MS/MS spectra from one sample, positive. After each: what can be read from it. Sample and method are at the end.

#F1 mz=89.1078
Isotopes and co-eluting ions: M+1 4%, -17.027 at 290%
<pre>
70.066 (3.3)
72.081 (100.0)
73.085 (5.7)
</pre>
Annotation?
C4H13N2+; most likely C4H12N2 as [M+H]+. No structure assigned. Estimated probability 0.81. tR 7.5 min. CE 30.
Fragment ions: 72.081: C4H10N+ loss of NH3
Chance of each structure for C4H12N2 [M+H]+: Putrescine, NCCCCN: 11% | 1,1-Dimethylethylenediamine, CN(C)CCN: 5% | N-Ethylethylenediamine, CCNCCN: 3% | none of these: 81%

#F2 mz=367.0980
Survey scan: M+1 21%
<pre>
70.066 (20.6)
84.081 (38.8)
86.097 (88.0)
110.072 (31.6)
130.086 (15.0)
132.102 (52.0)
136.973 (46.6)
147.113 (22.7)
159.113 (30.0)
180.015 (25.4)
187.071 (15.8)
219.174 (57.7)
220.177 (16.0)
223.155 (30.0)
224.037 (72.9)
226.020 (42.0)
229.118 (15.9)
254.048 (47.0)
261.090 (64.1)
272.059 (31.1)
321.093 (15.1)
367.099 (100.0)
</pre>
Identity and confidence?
Precursor loses CH2O2 to 321.093. Small ions: 147.113 C6H15N2O2+, 86.097 C5H12N+, 84.081 C5H10N+, 70.066 C4H8N+. Ranked ion formulas (unconfirmed): C13H23N2O6S2+ (score 0.25, explains 86%). tR 7.5 min. CE 30.

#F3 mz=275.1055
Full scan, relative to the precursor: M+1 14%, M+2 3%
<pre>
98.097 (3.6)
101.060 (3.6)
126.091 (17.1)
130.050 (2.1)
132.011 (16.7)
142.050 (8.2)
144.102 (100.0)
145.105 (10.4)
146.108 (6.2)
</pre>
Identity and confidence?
Best ion formula, uncertain: C11H19N2O4S+. This ion alone may not settle the call. Estimated probability 0.68. tR 7.5 min. CE 30.
Fragment ions: 144.102: C7H14NO2+ | 142.050: C6H8NO3+ | 132.011: C4H6NO2S+ | 126.091: C7H12NO+

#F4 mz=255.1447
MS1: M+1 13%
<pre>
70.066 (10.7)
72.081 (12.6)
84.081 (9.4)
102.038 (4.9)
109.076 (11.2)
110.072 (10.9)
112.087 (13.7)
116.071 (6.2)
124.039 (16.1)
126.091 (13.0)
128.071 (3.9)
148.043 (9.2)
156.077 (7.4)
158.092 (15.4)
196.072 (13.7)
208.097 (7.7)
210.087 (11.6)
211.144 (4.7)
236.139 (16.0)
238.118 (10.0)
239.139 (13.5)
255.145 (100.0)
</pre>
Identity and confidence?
Best ion formula, uncertain: C11H19N4O3+. Estimated probability 0.65. tR 7.5 min. CE 30.
Fragment ions: 255.145: C11H19N4O3+ precursor | 238.118: C11H16N3O3+ loss of NH3 | 210.087: C9H12N3O3+ loss of C2H7N | 196.072: C8H10N3O3+ loss of C3H9N | 158.092: C6H12N3O2+ loss of C5H7NO | 156.077: C6H10N3O2+ loss of C5H9NO | 128.071: C6H10NO2+ | 126.091: C7H12NO+ | 124.039: C6H6NO2+ | 116.071: C5H10NO2+ | 112.087: C5H10N3+ | 110.072: C5H8N3+ | 109.076: C6H9N2+ | 84.081: C5H10N+ | 72.081: C4H10N+ | 70.066: C4H8N+

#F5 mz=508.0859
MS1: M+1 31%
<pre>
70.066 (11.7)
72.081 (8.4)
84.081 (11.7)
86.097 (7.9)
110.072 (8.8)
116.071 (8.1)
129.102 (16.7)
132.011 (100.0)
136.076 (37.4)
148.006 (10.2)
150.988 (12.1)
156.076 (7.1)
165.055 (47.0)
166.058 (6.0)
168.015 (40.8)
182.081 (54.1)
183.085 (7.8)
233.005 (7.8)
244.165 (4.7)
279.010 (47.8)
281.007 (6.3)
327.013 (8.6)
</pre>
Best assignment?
Small ions: 156.076 C6H10N3O2+, 116.071 C5H10NO2+, 86.097 C5H12N+, 84.081 C5H10N+, 72.081 C4H10N+, 70.066 C4H8N+. tR 7.6 min. CE 30.

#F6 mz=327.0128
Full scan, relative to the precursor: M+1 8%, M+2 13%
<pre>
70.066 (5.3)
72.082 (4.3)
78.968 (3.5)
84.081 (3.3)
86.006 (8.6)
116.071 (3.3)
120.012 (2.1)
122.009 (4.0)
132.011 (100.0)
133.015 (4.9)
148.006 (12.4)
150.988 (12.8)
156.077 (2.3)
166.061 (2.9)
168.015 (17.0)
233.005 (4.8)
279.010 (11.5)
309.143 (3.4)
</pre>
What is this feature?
C9H15N2O5S3+; most likely C9H14N2O5S3 as [M+H]+. No structure assigned. Estimated probability 0.84. tR 7.6 min. CE 30.
Fragment ions: 279.010: C8H11N2O5S2+ loss of CH4S | 233.005: C7H9N2O3S2+ loss of C2H6O2S | 168.015: C4H10NO2S2+ | 150.988: C4H7O2S2+ | 148.006: C4H6NO3S+ | 132.011: C4H6NO2S+ | 86.006: C3H4NS+ | 72.082: C4H10N+ | 70.066: C4H8N+

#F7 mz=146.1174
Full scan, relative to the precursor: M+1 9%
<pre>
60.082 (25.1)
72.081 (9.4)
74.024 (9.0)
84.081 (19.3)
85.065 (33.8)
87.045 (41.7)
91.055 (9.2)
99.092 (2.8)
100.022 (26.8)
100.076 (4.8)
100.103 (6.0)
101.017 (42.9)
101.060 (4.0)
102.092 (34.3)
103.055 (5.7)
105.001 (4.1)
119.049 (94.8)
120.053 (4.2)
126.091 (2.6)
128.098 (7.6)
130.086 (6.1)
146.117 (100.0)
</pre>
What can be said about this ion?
Ion formula C7H16NO2+; adduct and structure open. tR 7.6 min. CE 30.

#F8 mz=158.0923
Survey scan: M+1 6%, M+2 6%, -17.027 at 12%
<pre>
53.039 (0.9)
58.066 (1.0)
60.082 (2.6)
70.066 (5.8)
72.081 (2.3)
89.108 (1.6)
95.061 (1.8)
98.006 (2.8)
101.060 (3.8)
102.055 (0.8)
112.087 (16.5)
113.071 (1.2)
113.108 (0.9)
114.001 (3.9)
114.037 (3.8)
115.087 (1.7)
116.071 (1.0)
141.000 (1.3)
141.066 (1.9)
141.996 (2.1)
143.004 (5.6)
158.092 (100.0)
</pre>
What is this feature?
C6H12N3O2+; most likely C6H11N3O2 as [M+H]+. No structure assigned. Estimated probability 0.85. tR 7.6 min. CE 30.
Fragment ions: 158.092: C6H12N3O2+ precursor | 141.066: C6H9N2O2+ loss of NH3 | 116.071: C5H10NO2+ loss of CH2N2 | 115.087: C5H11N2O+ loss of HNCO | 113.071: C5H9N2O+ loss of CH3NO | 112.087: C5H10N3+ loss of CH2O2 | 102.055: C4H8NO2+ loss of C2H4N2 | 101.060: C5H9O2+ loss of CH3N3 | 95.061: C5H7N2+ loss of CH5NO2 | 72.081: C4H10N+ loss of C2H2N2O2 | 70.066: C4H8N+ loss of C2H4N2O2 | 60.082: C3H10N+ loss of C3H2N2O2 | 58.066: C3H8N+ | 53.039: C4H5+

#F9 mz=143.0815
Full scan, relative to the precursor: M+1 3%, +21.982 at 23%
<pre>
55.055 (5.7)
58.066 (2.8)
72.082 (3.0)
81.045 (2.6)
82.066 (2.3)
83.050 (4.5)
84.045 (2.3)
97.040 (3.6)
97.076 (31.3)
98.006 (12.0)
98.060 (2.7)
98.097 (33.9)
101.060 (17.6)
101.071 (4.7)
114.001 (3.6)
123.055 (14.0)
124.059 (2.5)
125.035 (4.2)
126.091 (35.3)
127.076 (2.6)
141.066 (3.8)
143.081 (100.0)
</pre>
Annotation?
Best ion formula, uncertain: C6H11N2O2+. tR 7.6 min. CE 30.

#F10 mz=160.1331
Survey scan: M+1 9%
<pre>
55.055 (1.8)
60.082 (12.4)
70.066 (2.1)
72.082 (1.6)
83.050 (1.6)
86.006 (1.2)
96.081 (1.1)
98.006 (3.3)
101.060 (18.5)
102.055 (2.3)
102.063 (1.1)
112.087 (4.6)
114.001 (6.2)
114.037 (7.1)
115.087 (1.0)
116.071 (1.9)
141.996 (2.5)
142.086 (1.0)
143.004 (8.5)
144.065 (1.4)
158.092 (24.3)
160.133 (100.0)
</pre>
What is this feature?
Ion formula C8H18NO2+; adduct and structure open. tR 7.6 min. CE 30.

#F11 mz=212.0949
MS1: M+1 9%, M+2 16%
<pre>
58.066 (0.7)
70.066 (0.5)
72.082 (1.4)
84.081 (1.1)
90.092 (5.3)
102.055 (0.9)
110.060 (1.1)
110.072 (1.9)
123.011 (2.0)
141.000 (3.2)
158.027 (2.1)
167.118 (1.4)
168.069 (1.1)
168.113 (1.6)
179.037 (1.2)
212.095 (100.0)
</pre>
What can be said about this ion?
Tentatively C[N+](C)(CCO)CCCS(=O)(=O)[O-] (C7H17NO4S, [M+H]+). Estimated probability 0.62. tR 7.6 min. CE 30.
Fragment ions: 212.095: C7H18NO4S+ precursor | 168.069: C5H14NO3S+ loss of C2H4O | 123.011: C3H7O3S+ loss of C4H11NO | 110.060: C6H8NO+ | 102.055: C4H8NO2+ | 90.092: C4H12NO+ | 84.081: C5H10N+ | 72.082: C4H10N+ | 70.066: C4H8N+ | 58.066: C3H8N+
Chance of each structure for C7H17NO4S [M+H]+: C[N+](C)(CCO)CCCS(=O)(=O)[O-]: 62% | none of these: 38%

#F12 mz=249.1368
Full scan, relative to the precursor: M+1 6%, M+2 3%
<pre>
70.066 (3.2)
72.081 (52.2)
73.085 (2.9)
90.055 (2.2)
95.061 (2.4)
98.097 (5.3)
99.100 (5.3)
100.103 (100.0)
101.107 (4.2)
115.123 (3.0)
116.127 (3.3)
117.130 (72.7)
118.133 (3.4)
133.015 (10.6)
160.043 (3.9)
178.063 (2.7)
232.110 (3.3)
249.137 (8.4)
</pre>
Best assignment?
Small ions: 98.097 C6H12N+, 72.081 C4H10N+. tR 7.6 min. CE 30.

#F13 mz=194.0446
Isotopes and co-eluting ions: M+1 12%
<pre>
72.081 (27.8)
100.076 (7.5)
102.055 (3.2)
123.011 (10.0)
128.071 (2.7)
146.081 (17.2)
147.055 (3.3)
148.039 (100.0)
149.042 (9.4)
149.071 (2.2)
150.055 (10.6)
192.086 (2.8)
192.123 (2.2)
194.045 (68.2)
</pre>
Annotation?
[M+H]+ of C9H7NO4, probably Dopachrome, O=C1C=C2CC(C(=O)O)NC2=CC1=O. Estimated probability 0.71. tR 7.7 min. CE 30.
Fragment ions: 194.045: C9H8NO4+ precursor | 150.055: C8H8NO2+ loss of CO2 | 148.039: C8H6NO2+ loss of CH2O2
Chance of each structure for C9H7NO4 [M+H]+: Dopachrome, O=C1C=C2CC(C(=O)O)NC2=CC1=O: 71% | none of these: 29%

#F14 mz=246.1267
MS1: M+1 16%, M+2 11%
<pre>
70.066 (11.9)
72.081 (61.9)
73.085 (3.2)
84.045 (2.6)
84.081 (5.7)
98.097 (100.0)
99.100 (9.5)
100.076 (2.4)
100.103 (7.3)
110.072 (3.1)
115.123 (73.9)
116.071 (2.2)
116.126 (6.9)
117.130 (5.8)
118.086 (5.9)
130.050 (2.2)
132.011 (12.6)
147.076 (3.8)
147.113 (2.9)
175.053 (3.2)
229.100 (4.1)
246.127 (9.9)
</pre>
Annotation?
Best ion formula, uncertain: C10H20N3O2S+. Estimated probability 0.68. tR 7.7 min. CE 30.
Fragment ions: 246.127: C10H20N3O2S+ precursor | 229.100: C10H17N2O2S+ loss of NH3 | 132.011: C4H6NO2S+ | 118.086: C5H12NO2+ | 115.123: C6H15N2+ | 98.097: C6H12N+ | 84.081: C5H10N+ | 72.081: C4H10N+ | 70.066: C4H8N+

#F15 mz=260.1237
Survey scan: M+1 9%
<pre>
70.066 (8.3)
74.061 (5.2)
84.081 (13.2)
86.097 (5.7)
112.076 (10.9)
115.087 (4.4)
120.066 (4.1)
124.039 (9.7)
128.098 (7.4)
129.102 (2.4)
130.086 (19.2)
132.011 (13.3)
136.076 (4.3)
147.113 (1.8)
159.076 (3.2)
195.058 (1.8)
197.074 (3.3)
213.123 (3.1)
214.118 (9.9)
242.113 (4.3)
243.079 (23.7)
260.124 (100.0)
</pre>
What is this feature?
C10H18N3O5+; most likely C10H17N3O5 as [M+H]+. No structure assigned. This scan alone may not settle the call. Estimated probability 0.77. tR 7.7 min. CE 30.
Fragment ions: 260.124: C10H18N3O5+ precursor | 242.113: C10H16N3O4+ loss of H2O | 214.118: C9H16N3O3+ loss of CH2O2 | 159.076: C6H11N2O3+ | 147.113: C6H15N2O2+ | 136.076: C8H10NO+ | 130.086: C6H12NO2+ | 124.039: C6H6NO2+ | 120.066: C4H10NO3+ | 115.087: C5H11N2O+ | 112.076: C6H10NO+ | 86.097: C5H12N+ | 84.081: C5H10N+ | 74.061: C3H8NO+ | 70.066: C4H8N+

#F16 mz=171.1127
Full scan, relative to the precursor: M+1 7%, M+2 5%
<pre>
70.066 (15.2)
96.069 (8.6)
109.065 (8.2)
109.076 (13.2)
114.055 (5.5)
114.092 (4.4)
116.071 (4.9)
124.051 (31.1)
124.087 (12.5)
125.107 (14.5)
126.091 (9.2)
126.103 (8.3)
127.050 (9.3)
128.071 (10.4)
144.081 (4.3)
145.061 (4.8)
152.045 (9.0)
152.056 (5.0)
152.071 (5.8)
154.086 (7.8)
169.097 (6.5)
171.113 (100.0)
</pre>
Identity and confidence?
C8H15N2O2+; most likely C8H14N2O2 as [M+H]+. No structure assigned. Estimated probability 0.85. tR 7.8 min. CE 30.
Fragment ions: 171.113: C8H15N2O2+ precursor | 154.086: C8H12NO2+ loss of NH3 | 128.071: C6H10NO2+ loss of C2H5N | 127.050: C5H7N2O2+ loss of C3H8 | 126.091: C7H12NO+ loss of CH3NO | 125.107: C7H13N2+ loss of CH2O2 | 116.071: C5H10NO2+ loss of C3H5N | 114.092: C6H12NO+ loss of C2H3NO | 114.055: C5H8NO2+ loss of C3H7N | 109.076: C6H9N2+ loss of C2H6O2 | 109.065: C7H9O+ loss of CH6N2O | 70.066: C4H8N+

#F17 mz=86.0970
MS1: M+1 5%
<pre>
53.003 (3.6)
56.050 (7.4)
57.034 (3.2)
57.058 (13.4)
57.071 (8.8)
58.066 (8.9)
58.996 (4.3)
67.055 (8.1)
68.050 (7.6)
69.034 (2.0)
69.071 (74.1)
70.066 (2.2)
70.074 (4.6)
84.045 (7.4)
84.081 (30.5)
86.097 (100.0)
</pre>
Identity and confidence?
C5H12N+; most likely C5H11N as [M+H]+. No structure assigned. Estimated probability 0.75. tR 7.8 min. CE 30.
Fragment ions: 86.097: C5H12N+ precursor | 69.071: C5H9+ loss of NH3 | 58.066: C3H8N+ loss of C2H4 | 57.071: C4H9+ loss of CH3N | 56.050: C3H6N+ loss of C2H6
Chance of each structure for C5H11N [M+H]+: Piperidine, C1CCNCC1: 19% | Cyclopentylamine, NC1CCCC1: 6% | none of these: 75%

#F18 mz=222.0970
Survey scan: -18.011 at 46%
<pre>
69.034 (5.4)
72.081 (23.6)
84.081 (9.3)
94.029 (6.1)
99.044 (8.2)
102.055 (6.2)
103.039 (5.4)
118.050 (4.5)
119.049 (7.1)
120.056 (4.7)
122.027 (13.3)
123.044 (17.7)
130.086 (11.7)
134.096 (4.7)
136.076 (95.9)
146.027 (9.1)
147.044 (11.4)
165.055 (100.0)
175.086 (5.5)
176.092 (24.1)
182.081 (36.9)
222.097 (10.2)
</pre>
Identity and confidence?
C8H16NO6+; most likely C8H15NO6 as [M+H]+. No structure assigned. tR 7.8 min. CE 30.

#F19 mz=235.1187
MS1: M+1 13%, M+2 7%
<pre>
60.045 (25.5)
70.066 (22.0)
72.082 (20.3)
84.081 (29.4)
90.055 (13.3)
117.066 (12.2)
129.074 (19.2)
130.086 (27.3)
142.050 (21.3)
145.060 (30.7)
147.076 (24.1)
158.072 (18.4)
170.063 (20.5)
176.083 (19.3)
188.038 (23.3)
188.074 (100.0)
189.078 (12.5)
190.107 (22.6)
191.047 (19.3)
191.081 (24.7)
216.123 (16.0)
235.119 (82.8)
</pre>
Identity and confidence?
Ion formula C11H15N4O2+; adduct and structure open. This scan alone may not settle the call. tR 7.8 min. CE 30.

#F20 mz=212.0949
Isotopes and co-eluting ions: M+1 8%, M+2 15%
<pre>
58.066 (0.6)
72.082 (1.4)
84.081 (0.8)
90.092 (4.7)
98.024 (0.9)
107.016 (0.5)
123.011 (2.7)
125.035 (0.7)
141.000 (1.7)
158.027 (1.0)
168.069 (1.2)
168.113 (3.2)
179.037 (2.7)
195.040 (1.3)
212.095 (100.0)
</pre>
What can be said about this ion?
Tentatively C[N+](C)(CCO)CCCS(=O)(=O)[O-] (C7H17NO4S, [M+H]+). Estimated probability 0.63. tR 7.8 min. CE 30.
Fragment ions: 212.095: C7H18NO4S+ precursor | 168.069: C5H14NO3S+ loss of C2H4O | 123.011: C3H7O3S+ loss of C4H11NO | 107.016: C3H7O2S+ | 98.024: C4H4NO2+ | 90.092: C4H12NO+ | 84.081: C5H10N+ | 72.082: C4H10N+ | 58.066: C3H8N+
Chance of each structure for C7H17NO4S [M+H]+: C[N+](C)(CCO)CCCS(=O)(=O)[O-]: 63% | none of these: 37%

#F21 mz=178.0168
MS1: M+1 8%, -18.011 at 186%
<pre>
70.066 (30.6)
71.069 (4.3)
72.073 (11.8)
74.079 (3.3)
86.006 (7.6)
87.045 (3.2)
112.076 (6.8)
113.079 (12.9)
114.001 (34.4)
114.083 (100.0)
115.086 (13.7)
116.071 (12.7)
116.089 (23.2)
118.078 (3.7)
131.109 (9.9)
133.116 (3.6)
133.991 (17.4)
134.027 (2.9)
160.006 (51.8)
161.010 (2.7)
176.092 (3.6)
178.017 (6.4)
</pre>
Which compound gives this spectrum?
C5H8NO4S+; most likely C5H7NO4S as [M+H]+. No structure assigned. Much of the strong signal is not assigned to this ion. tR 7.8 min. CE 30.

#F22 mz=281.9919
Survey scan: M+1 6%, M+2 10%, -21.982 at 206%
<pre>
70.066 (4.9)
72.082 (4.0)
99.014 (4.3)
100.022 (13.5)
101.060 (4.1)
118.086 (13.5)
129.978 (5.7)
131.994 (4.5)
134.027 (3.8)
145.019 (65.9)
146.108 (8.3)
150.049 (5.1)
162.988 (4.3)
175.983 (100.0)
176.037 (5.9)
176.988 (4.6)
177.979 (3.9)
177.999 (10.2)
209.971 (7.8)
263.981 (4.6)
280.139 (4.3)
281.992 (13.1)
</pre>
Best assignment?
C8H12NO4S3+; most likely C8H11NO4S3 as [M+H]+. No structure assigned. Estimated probability 0.78. tR 7.8 min. CE 30.
Fragment ions: 281.992: C8H12NO4S3+ precursor | 263.981: C8H10NO3S3+ loss of H2O | 209.971: C5H8NO2S3+ loss of C3H4O2 | 177.999: C5H8NO2S2+ | 176.037: C6H10NO3S+ | 175.983: C5H6NO2S2+ | 162.988: C5H7O2S2+ | 131.994: C4H6NS2+ | 129.978: C4H4NS2+ | 118.086: C5H12NO2+ | 101.060: C5H9O2+ | 100.022: C4H6NS+ | 72.082: C4H10N+ | 70.066: C4H8N+

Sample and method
Organism or sample type: Mus musculus gut microbiota
Acquired on: Thermo Q Exactive Orbitrap
Material: culture medium of fecal microbiota
Dose: 4 g/L
Method: HILIC positive mode
Treatment: 13C-cellulose
Time: 24 h
This injection: matrix: Media
Dataset: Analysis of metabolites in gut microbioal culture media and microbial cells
